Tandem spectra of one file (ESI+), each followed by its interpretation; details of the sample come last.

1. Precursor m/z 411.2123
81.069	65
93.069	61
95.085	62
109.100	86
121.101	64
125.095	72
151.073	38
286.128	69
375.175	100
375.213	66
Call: Likely formula C20H36O6 ([M+K]+, ion C20H36KO6+). This ion alone may not settle the call. Estimated probability 0.82. RT 481 s.
Peak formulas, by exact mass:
81.069 C6H9+
93.069 C7H9+
95.085 C7H11+
109.100 C8H13+
121.101 C9H13+
125.095 C8H13O+

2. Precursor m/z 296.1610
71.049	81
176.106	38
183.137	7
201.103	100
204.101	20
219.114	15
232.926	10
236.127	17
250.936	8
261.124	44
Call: Ion formula probably C13H27ClNO4+. This ion alone may not settle the call. Estimated probability 0.74. RT 442 s.
Peak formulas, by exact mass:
71.049 C4H7O+
183.137 C11H19O2+
201.103 C11H18ClO+
219.114 C11H20ClO2+
261.124 C13H22ClO3+

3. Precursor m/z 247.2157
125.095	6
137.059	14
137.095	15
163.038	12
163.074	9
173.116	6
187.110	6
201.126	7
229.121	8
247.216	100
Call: No confident formula. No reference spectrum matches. RT 430 s.

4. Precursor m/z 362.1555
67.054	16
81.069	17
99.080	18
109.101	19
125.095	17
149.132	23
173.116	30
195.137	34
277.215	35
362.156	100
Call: By mass alone: 173.116 C9H17O3+, 149.132 C11H17+, 125.095 C8H13O+, 109.101 C8H13+, 99.080 C6H11O+, 81.069 C6H9+, 67.054 C5H7+. No confident formula. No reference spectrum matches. RT 503 s.

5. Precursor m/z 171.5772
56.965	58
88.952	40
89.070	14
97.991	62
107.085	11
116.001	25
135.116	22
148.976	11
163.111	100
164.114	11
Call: No confident formula. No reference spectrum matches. RT 433 s.

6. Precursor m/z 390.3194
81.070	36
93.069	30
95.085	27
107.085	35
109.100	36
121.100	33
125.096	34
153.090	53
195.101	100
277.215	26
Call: Formula candidates: C21H44NO5+ (score 0.84, explains 96%). If right, neutral C21H40O5, [M+NH4]+. If C21H44NO5+: main product ions: 277.215 C18H29O2+, 195.101 C11H15O3+, 153.090 C9H13O2+, 125.096 C8H13O+, 121.100 C9H13+, 109.100 C8H13+, 107.085 C8H11+, 95.085 C7H11+, 93.069 C7H9+, 81.070 C6H9+. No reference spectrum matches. RT 505 s.

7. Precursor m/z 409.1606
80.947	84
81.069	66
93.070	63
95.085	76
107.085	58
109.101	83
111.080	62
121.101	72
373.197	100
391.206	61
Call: Ion formula probably C19H30KO7+. This ion alone may not settle the call. Estimated probability 0.54. RT 491 s.
Peak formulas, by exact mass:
81.069 C6H9+
93.070 C7H9+
95.085 C7H11+
107.085 C8H11+
109.101 C8H13+
111.080 C7H11O+
121.101 C9H13+

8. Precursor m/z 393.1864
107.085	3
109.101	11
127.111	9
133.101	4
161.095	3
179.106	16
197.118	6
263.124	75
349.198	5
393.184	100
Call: By mass alone: 133.101 C10H13+, 127.111 C8H15O+, 109.101 C8H13+. Formula candidates: C19H30NaO7+ (score 0.22, explains 87%). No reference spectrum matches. RT 501 s.

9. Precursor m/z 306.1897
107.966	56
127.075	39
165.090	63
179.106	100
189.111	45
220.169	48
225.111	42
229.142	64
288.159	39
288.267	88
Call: Likely formula C14H24O6 ([M+NH4]+, ion C14H28NO6+). This scan alone may not settle the call. Estimated probability 0.92. RT 446 s.
Peak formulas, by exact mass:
127.075 C7H11O2+
165.090 C10H13O2+
179.106 C11H15O2+
189.111 C9H17O4+
225.111 C12H17O4+
229.142 C12H21O4+
Candidates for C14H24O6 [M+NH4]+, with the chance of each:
trimethyl octane-1,1,8-tricarboxylate, COC(=O)CCCCCCCC(C(=O)OC)C(=O)OC: 0.05
COC(=O)CCCCCCC(=O)CC(OC)C(=O)OC (in silico): 0.04
trimethyl octane-1,2,8-tricarboxylate, COC(=O)CCCCCCC(CC(=O)OC)C(=O)OC: 0.03
something else: 0.88

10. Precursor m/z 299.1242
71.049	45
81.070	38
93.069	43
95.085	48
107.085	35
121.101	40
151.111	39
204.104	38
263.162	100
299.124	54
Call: Ion formula probably C16H20NaO4+. This ion alone may not settle the call. Estimated probability 0.61. RT 446 s.
Peak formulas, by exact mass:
71.049 C4H7O+
81.070 C6H9+
93.069 C7H9+
95.085 C7H11+
107.085 C8H11+
121.101 C9H13+
151.111 C10H15O+
299.124 precursor

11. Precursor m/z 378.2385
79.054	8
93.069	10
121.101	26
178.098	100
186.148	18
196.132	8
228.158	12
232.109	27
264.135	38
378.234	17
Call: A weak lead: SPBP 18:2;O2, C18H36NO5P, [M+H]+. This spectrum alone may not be enough to confirm it. Estimated probability 0.53. RT 482 s.
Peak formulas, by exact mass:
79.054 C6H7+
93.069 C7H9+
121.101 C9H13+
186.148 C10H20NO2+
196.132 C11H18NO2+
232.109 C10H19NO3P+
264.135 C11H23NO4P+
378.234 precursor

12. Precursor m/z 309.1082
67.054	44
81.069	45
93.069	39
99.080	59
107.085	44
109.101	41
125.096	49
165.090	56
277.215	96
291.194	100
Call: Likely formula C14H22O5 ([M+K]+, ion C14H22KO5+). This ion alone may not settle the call. Estimated probability 0.82. RT 509 s.
Peak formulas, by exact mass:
67.054 C5H7+
81.069 C6H9+
93.069 C7H9+
99.080 C6H11O+
107.085 C8H11+
109.101 C8H13+
125.096 C8H13O+
165.090 C10H13O2+

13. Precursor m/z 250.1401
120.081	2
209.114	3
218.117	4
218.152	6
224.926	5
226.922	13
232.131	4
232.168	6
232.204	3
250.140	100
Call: Ion formula probably C12H21NNaO3+. This ion alone may not settle the call. RT 406 s.

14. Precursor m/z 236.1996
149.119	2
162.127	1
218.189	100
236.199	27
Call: Likely formula C15H25NO ([M+H]+, ion C15H26NO+). Estimated probability 0.90. RT 420 s.
Peak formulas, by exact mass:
218.189 C15H24N+
236.199 precursor

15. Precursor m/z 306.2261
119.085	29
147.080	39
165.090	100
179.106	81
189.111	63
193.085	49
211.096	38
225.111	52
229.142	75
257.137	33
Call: Ion formula probably C15H32NO5+. This ion alone may not settle the call. Estimated probability 0.73. RT 445 s.
Peak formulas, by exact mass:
119.085 C9H11+
147.080 C10H11O+
165.090 C10H13O2+
189.111 C9H17O4+
229.142 C12H21O4+

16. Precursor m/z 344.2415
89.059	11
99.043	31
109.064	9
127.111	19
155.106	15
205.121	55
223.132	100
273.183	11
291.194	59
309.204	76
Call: Likely formula C18H30O5 ([M+NH4]+, ion C18H34NO5+). Estimated probability 0.91. RT 410 s.
Peak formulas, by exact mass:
99.043 C5H7O2+
109.064 C7H9O+
127.111 C8H15O+
155.106 C9H15O2+
273.183 C18H25O2+
291.194 C18H27O3+
309.204 C18H29O4+

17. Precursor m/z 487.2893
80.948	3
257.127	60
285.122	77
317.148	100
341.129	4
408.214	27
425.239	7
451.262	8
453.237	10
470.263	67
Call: Ion formula probably C26H39N4O5+. Estimated probability 0.86. RT 418 s.
Peak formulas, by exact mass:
257.127 C15H17N2O2+
285.122 C16H17N2O3+
317.148 C17H21N2O4+
408.214 C25H30NO4+
470.263 C26H36N3O5+

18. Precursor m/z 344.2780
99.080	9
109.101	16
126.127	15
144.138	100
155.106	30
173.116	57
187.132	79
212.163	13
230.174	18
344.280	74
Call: Formula candidates: C19H38NO4+ (score 0.90, explains 96%). If C19H38NO4+: assigned ions: 230.174 C12H24NO3+, 212.163 C12H22NO2+, 187.132 C10H19O3+, 173.116 C9H17O3+, 155.106 C9H15O2+, 144.138 C8H18NO+, 126.127 C8H16N+, 109.101 C8H13+, 99.080 C6H11O+. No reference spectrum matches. RT 456 s.

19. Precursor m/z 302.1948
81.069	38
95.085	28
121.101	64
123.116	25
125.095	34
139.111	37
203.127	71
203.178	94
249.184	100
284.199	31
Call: Likely formula C15H24O5 ([M+NH4]+, ion C15H28NO5+). This scan alone may not settle the call. Estimated probability 0.89. RT 462 s.
Peak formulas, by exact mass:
81.069 C6H9+
95.085 C7H11+
121.101 C9H13+
123.116 C9H15+
125.095 C8H13O+
139.111 C9H15O+
203.127 C10H19O4+

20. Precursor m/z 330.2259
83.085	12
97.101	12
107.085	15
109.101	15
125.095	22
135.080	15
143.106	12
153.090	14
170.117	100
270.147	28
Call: Ion formula probably C17H32NO5+. Estimated probability 0.79. RT 484 s.
Peak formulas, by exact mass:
83.085 C6H11+
97.101 C7H13+
107.085 C8H11+
109.101 C8H13+
125.095 C8H13O+
135.080 C9H11O+
143.106 C8H15O2+
153.090 C9H13O2+
170.117 C9H16NO2+

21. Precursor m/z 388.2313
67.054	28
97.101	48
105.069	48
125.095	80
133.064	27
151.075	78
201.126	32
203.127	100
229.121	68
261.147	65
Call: Ion formula probably C19H34NO7+. Estimated probability 0.82. RT 487 s.
Peak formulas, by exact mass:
67.054 C5H7+
97.101 C7H13+
105.069 C8H9+
125.095 C8H13O+
133.064 C9H9O+
151.075 C9H11O2+
201.126 C14H17O+
203.127 C10H19O4+
261.147 C16H21O3+

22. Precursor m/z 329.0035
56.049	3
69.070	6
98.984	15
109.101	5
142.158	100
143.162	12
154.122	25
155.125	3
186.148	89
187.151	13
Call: By mass alone: 109.101 C8H13+, 69.070 C5H9+. No confident formula. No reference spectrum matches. RT 519 s.

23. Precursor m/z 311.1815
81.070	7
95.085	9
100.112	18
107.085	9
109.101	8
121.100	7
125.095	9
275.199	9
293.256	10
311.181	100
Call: Likely formula C15H28O5 ([M+Na]+, ion C15H28NaO5+). This ion alone may not settle the call. Estimated probability 0.92. RT 408 s.
Peak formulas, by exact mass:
81.070 C6H9+
95.085 C7H11+
107.085 C8H11+
109.101 C8H13+
121.100 C9H13+
125.095 C8H13O+
311.181 precursor

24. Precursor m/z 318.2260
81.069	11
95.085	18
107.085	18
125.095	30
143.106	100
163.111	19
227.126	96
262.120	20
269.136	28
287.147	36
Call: Likely formula C16H28O5 ([M+NH4]+, ion C16H32NO5+). This scan alone may not settle the call. Estimated probability 0.91. RT 498 s.
Peak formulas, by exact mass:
81.069 C6H9+
95.085 C7H11+
107.085 C8H11+
125.095 C8H13O+
143.106 C8H15O2+
163.111 C11H15O+

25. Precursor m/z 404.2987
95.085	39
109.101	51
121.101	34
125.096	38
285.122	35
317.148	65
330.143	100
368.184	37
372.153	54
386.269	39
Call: By mass alone: 125.096 C8H13O+, 121.101 C9H13+, 109.101 C8H13+, 95.085 C7H11+. No confident formula. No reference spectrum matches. RT 409 s.

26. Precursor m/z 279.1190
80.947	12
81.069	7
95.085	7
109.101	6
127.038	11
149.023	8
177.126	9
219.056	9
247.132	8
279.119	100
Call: The ion is C13H20NaO5+. This ion alone may not settle the call. Estimated probability 0.98. RT 461 s.
Peak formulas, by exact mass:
81.069 C6H9+
95.085 C7H11+
109.101 C8H13+
127.038 C6H7O3+
149.023 C8H5O3+
177.126 C12H17O+
279.119 precursor

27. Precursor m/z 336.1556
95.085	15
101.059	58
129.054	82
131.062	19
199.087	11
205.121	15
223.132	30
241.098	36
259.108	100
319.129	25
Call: Likely formula C15H23ClO5 ([M+NH4]+, ion C15H27ClNO5+). Estimated probability 0.79. RT 460 s.
Peak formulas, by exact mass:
95.085 C7H11+
101.059 C5H9O2+
129.054 C6H9O3+
131.062 C7H12Cl+
199.087 C11H16ClO+
205.121 C13H17O2+
223.132 C13H19O3+
241.098 C13H18ClO2+
259.108 C13H20ClO3+
319.129 C15H24ClO5+

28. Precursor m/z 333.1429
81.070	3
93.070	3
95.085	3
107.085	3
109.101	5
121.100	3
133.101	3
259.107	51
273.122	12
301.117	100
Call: Likely formula C17H20N2O5 ([M+H]+, ion C17H21N2O5+). Estimated probability 0.81. RT 458 s.
Peak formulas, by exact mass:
109.101 C8H13+
259.107 C14H15N2O3+
273.122 C15H17N2O3+
301.117 C16H17N2O4+

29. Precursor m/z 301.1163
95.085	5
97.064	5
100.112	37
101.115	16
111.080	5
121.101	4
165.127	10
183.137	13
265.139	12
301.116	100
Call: Likely formula C13H23ClO4 ([M+Na]+, ion C13H23ClNaO4+). This scan alone may not settle the call. Estimated probability 0.83. RT 438 s.
Peak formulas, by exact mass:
95.085 C7H11+
97.064 C6H9O+
111.080 C7H11O+
121.101 C9H13+
165.127 C11H17O+
183.137 C11H19O2+
265.139 C13H22NaO4+
301.116 precursor

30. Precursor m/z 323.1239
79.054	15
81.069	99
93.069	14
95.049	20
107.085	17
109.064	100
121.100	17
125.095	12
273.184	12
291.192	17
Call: By mass alone: 125.095 C8H13O+, 121.100 C9H13+, 109.064 C7H9O+, 107.085 C8H11+, 95.049 C6H7O+, 93.069 C7H9+, 81.069 C6H9+, 79.054 C6H7+. Formula candidates: C13H24O7P+ (score 0.39, explains 86%). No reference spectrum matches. RT 480 s.

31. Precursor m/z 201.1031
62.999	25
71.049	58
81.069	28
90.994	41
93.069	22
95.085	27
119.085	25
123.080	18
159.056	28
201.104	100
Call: Ion formula probably C11H18ClO+. Estimated probability 0.77. RT 442 s.
Peak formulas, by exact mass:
62.999 C2H4Cl+
71.049 C4H7O+
81.069 C6H9+
90.994 C3H4ClO+
93.069 C7H9+
95.085 C7H11+
119.085 C9H11+
123.080 C8H11O+
159.056 C8H12ClO+
201.104 precursor

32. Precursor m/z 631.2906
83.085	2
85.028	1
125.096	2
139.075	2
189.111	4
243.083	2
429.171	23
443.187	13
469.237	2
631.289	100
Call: Ion formula probably C28H48NaO14+. This ion alone may not settle the call. Estimated probability 0.66. RT 479 s.
Peak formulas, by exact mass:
83.085 C6H11+
85.028 C4H5O2+
125.096 C8H13O+
139.075 C8H11O2+
189.111 C9H17O4+
243.083 C9H16NaO6+
429.171 C18H30NaO10+
443.187 C19H32NaO10+
469.237 C22H38NaO9+
631.289 precursor

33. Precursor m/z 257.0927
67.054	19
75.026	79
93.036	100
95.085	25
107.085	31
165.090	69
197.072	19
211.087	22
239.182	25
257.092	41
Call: Ion formula probably C13H18ClO3+. This spectrum alone may not be enough to confirm it. Estimated probability 0.54. RT 476 s.
Peak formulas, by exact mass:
67.054 C5H7+
95.085 C7H11+
107.085 C8H11+
165.090 C10H13O2+
197.072 C11H14ClO+
211.087 C12H16ClO+
257.092 precursor

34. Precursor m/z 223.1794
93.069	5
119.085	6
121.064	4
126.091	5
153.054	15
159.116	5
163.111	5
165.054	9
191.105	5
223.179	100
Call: By mass alone: 163.111 C11H15O+, 126.091 C7H12NO+, 121.064 C8H9O+, 119.085 C9H11+, 93.069 C7H9+. No confident formula. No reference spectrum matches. RT 425 s.

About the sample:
Source given for the study: environmental samples
Sample: method: laboratory 30; extract: PPL solid-phase extraction; material: algae extract
Dataset: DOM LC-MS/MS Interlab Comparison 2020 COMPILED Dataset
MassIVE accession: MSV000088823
